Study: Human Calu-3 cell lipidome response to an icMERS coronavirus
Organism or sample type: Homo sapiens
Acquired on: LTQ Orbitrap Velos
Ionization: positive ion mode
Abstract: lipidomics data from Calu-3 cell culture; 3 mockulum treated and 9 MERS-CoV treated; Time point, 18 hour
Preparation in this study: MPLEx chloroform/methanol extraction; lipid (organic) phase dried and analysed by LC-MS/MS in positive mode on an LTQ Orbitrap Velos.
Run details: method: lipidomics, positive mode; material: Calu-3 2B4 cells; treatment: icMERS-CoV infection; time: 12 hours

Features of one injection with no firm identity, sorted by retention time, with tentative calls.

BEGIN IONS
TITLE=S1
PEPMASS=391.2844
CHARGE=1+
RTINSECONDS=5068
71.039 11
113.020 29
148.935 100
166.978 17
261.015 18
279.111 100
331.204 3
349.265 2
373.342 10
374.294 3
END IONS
Ion formula probably C24H39O4+. A better scan would help confirm this. Much of the strong signal is not assigned to this ion.

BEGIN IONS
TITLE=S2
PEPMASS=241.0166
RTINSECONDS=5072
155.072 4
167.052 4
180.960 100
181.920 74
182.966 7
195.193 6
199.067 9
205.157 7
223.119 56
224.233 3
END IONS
Reads as inorganic or metal-containing ion. A better scan would help confirm this.

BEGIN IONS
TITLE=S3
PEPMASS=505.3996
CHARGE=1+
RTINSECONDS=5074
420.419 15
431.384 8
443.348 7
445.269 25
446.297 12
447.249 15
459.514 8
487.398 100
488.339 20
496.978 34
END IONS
Ion formula probably C30H53N2O4+. Much of the strong signal is not assigned to this ion.

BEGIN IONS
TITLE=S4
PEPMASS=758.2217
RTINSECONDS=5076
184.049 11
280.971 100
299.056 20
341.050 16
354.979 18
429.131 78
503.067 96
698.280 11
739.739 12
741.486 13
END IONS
Reads as siloxane background ion. A better scan would help confirm this.

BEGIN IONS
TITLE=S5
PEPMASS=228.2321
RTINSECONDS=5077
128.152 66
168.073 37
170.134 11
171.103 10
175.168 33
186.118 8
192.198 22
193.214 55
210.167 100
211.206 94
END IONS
Ion formula probably C14H30NO+. Much of the strong signal is not assigned to this ion.

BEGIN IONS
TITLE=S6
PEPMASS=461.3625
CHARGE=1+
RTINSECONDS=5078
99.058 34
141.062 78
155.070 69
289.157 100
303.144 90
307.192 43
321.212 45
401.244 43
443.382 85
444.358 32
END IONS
Ion formula probably C29H49O4+. A better scan would help confirm this. Much of the strong signal is not assigned to this ion.

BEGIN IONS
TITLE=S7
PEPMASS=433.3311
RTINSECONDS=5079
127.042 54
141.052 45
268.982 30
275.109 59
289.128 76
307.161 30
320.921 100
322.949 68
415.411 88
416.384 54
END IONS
Ion formula probably C27H45O4+. A better scan would help confirm this. Much of the strong signal is not assigned to this ion.

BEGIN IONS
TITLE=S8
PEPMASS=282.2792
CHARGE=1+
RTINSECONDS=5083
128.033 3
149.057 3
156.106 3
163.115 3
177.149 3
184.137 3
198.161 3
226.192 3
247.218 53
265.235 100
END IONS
The ion is C18H36NO+. A better scan would help confirm this. Much of the strong signal is not assigned to this ion.
